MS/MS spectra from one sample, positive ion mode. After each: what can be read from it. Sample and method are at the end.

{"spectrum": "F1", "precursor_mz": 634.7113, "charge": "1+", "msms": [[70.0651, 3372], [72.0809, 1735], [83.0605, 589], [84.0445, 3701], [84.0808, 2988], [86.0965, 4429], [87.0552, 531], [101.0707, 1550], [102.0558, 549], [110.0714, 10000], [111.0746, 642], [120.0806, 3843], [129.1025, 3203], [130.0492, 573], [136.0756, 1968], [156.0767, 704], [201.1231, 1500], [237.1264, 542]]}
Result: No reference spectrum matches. No confident formula. Fragments with one fitting formula: 156.0767 C6H10N3O2+, 136.0756 C8H10NO+, 129.1025 C6H13N2O+, 120.0806 C8H10N+, 110.0714 C5H8N3+, 101.0707 C4H9N2O+, 87.0552 C3H7N2O+, 86.0965 C5H12N+, 84.0808 C5H10N+, 84.0445 C4H6NO+, 83.0605 C4H7N2+, 72.0809 C4H10N+, 70.0651 C4H8N+. The spectrum may be mixed. RT = 7.5 min CE 32.

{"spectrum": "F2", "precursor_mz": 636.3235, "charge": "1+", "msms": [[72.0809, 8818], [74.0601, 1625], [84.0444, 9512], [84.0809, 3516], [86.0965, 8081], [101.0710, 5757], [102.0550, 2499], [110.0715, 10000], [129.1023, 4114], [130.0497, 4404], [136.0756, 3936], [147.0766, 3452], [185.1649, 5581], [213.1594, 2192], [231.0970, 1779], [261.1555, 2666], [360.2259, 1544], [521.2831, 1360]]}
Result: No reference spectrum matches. No confident formula. Fragments with one fitting formula: 147.0766 C5H11N2O3+, 136.0756 C8H10NO+, 130.0497 C5H8NO3+, 129.1023 C6H13N2O+, 110.0715 C5H8N3+, 102.0550 C4H8NO2+, 101.0710 C4H9N2O+, 86.0965 C5H12N+, 84.0809 C5H10N+, 84.0444 C4H6NO+, 74.0601 C3H8NO+, 72.0809 C4H10N+. The spectrum may be mixed. RT = 7.5 min CE 32.

{"spectrum": "F3", "precursor_mz": 514.2806, "charge": "1+", "msms": [[70.0650, 161, "C4H8N+"], [72.0811, 214, "C4H10N+"], [84.0444, 303, "C4H6NO+"], [84.0809, 352, "C5H10N+"], [86.0964, 373, "C5H12N+"], [110.0715, 676], [121.0640, 125, "C8H9O+"], [123.0436, 135, "C7H7O2+"], [129.1017, 194], [136.0757, 211, "C8H10NO+"], [156.0760, 143], [201.1250, 218], [350.2356, 213], [426.2307, 129], [450.2602, 306, "C25H38O7+•"], [468.2735, 591, "C28H38NO5+ loss of CH2O2"], [496.2710, 742, "C29H38NO6+ loss of H2O"], [514.2794, 10000, "C29H40NO7+ precursor"]]}
Result: Ion formula probably C29H40NO7+. This spectrum alone may not be enough to confirm it. (p = 0.57). RT = 7.5 min CE 32.

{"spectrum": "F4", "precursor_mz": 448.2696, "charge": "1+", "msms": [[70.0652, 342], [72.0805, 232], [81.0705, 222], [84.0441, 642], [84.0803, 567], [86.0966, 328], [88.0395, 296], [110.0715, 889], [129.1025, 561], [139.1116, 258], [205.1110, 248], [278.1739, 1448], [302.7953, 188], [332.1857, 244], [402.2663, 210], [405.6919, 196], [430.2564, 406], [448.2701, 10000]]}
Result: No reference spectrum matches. No confident formula. Fragments with one fitting formula: 139.1116 C9H15O+, 129.1025 C6H13N2O+, 110.0715 C5H8N3+, 88.0395 C3H6NO2+, 86.0966 C5H12N+, 84.0803 C5H10N+, 84.0441 C4H6NO+, 81.0705 C6H9+, 72.0805 C4H10N+, 70.0652 C4H8N+. RT = 7.5 min CE 32.

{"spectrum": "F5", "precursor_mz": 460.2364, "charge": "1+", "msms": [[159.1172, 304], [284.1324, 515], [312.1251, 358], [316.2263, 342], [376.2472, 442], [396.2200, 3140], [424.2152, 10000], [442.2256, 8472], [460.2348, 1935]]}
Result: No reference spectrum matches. Candidate ion formulas, none certain: C22H38NO7S+ 0.71. Top candidate: [M+H]+ of C22H37NO7S. Assuming C22H38NO7S+: fragments: 442.2256 C22H36NO6S+, 424.2152 C22H34NO5S+, 396.2200 C21H34NO4S+, 284.1324 C14H22NO3S+. Losses from the precursor: H2O to 442.2256, 2 H2O to 424.2152, CH2O2 + H2O to 396.2200. RT = 7.5 min CE 32.

{"spectrum": "F6", "precursor_mz": 540.2807, "charge": "1+", "msms": [[70.0653, 1866, "C4H8N+"], [72.0808, 1163, "C4H10N+"], [84.0443, 2544, "C4H6NO+"], [84.0808, 1713, "C5H10N+"], [86.0967, 2554, "C5H12N+"], [101.0709, 687, "C4H9N2O+"], [110.0713, 3584, "C5H8N3+"], [120.0804, 727, "C8H10N+"], [126.0550, 780, "C6H8NO2+"], [129.1028, 1436, "C6H13N2O+"], [130.0501, 646, "C5H8NO3+"], [147.0761, 728, "C5H11N2O3+"], [350.1976, 825, "C19H28NO5+ loss of C4H15KN4O2"], [392.2380, 707], [436.2706, 1910], [478.2812, 2174, "C22H41KN5O4+ loss of CH2O3"], [522.2653, 586], [540.2827, 10000, "C23H43KN5O7+ precursor"]]}
Result: Ion formula probably C23H43KN5O7+. Another ion of the same compound would help confirm this. (p = 0.56) The spectrum may be mixed. RT = 7.6 min CE 32.

{"spectrum": "F7", "precursor_mz": 438.2485, "charge": "1+", "msms": [[69.0700, 2822, "C5H9+"], [70.0654, 3532, "C4H8N+"], [81.0702, 3437, "C6H9+"], [86.0605, 2152, "C4H8NO+"], [145.1014, 1530, "C11H13+"], [159.1169, 2034, "C12H15+"], [169.1005, 2722, "C13H13+"], [187.1117, 3242, "C13H15O+"], [194.1187, 1468, "C11H16NO2+"], [195.1261, 1779, "C11H17NO2+•"], [196.0972, 1876, "C10H14NO3+"], [222.1490, 1831, "C13H20NO2+"], [308.1882, 3928], [322.1635, 6536], [334.2374, 1559, "C20H32NO3+ loss of C3H4O4"], [352.2490, 1449, "C20H34NO4+ loss of C3H2O3"], [378.2285, 1480, "C21H32NO5+ loss of C2H4O2"], [420.2738, 10000]]}
Result: Ion formula probably C23H36NO7+. (p = 0.57) The spectrum may be mixed. RT = 7.6 min CE 32.

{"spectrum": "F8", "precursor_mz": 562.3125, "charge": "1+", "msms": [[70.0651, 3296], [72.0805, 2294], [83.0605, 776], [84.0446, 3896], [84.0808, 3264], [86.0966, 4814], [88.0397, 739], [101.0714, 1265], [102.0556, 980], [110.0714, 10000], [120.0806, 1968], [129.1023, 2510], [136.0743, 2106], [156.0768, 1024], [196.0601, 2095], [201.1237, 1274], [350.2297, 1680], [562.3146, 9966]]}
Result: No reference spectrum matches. Candidate ion formulas, none certain: C29H44N3O8+ 0.31. Fragments with one fitting formula: 156.0768 C6H10N3O2+, 129.1023 C6H13N2O+, 120.0806 C8H10N+, 110.0714 C5H8N3+, 102.0556 C4H8NO2+, 101.0714 C4H9N2O+, 88.0397 C3H6NO2+, 86.0966 C5H12N+, 84.0808 C5H10N+, 84.0446 C4H6NO+, 83.0605 C4H7N2+, 72.0805 C4H10N+, 70.0651 C4H8N+. The spectrum may be mixed. RT = 7.5 min CE 32.

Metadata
Species: Homo sapiens
Mass spectrometer: Thermo Q Exactive HF-X Orbitrap
Study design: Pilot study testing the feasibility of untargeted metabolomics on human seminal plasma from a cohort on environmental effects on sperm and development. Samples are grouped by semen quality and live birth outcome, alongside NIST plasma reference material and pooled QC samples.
Clinical group: low semen quality
Birth outcome: Not-live birth
Material: seminal plasma
Sample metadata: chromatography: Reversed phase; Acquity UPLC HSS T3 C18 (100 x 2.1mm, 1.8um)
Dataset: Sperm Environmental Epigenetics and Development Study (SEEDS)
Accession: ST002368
